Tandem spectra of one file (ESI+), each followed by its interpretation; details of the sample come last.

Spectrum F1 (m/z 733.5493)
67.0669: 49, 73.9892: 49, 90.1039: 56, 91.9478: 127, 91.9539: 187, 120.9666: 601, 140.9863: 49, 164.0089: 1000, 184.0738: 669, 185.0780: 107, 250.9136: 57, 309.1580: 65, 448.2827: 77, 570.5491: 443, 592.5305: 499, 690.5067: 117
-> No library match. Formula: undetermined. Losses from the precursor: C2H8NO4P to 592.5305. Low-mass fragments fit 90.1039 C3H12N3+. RT = 10.0 min Collision energy 27.5.

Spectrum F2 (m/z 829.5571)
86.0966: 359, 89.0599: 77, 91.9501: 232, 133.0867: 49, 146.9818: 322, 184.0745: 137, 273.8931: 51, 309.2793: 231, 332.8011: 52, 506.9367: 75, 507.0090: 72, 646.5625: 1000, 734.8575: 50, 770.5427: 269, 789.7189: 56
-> Ion formula probably C46H80NNaO8P+. The selected precursor is its M+1 isotope peak. The spectrum may be mixed. RT = 10.0 min Collision energy 27.5.

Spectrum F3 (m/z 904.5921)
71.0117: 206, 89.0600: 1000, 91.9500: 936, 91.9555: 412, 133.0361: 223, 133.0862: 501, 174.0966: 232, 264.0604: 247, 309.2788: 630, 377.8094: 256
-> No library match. Formula: undetermined. Low-mass fragments fit 89.0600 C4H9O2+, 71.0117 C3H3O2+. RT = 10.0 min Collision energy 27.5.

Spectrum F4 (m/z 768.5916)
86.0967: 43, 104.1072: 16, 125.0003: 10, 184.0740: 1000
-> C44H83NO7P+; most likely C44H82NO7P as [M+H]+. No structure assigned. Class: Glycerophospholipids. RT = 10.1 min Collision energy 27.5.
Peak assignments: 86.0967: C5H12N+; 184.0740: C5H15NO4P+

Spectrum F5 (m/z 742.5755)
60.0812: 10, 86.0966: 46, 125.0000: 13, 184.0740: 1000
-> Likely the lipid PC O-34:3 (C42H80NO7P, [M+H]+). RT = 10.1 min Collision energy 27.5.
Peak assignments: 86.0966: C5H12N+; 184.0740: C5H15NO4P+

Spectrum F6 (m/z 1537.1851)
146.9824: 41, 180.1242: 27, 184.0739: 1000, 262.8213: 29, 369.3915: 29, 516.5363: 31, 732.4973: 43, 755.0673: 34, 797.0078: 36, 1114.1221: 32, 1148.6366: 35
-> A weak lead: PC 34:1, C42H82NO8P, [2M+NH4]+. Another ion of the same compound would help confirm this. RT = 10.2 min Collision energy 27.5.
Peak assignments: 184.0739: C5H15NO4P+

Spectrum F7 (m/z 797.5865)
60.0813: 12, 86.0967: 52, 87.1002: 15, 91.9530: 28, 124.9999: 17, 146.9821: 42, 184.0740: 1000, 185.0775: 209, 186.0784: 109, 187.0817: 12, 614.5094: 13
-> Ion formula probably C45H83NO8P+. The spectrum may be mixed. RT = 10.2 min Collision energy 27.5.

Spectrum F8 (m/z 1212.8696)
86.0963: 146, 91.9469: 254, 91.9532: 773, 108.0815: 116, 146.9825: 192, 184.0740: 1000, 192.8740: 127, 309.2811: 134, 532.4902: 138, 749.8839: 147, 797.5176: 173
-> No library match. Formula: undetermined. Low-mass fragments fit 108.0815 C7H10N+, 86.0963 C5H12N+. RT = 10.4 min Collision energy 27.5.

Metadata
Sample origin: Mus musculus
Acquired on: Thermo Q Exactive Orbitrap
Study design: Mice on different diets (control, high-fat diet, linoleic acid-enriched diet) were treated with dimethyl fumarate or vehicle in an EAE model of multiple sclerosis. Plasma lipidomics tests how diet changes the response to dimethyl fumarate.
Treatment: vehicle
Medium: control diet
Material: blood plasma
Run details: chromatography: Reversed phase; Thermo Acclaim C30 (150 x 2.1mm,3um); sample source: Plasma
Study: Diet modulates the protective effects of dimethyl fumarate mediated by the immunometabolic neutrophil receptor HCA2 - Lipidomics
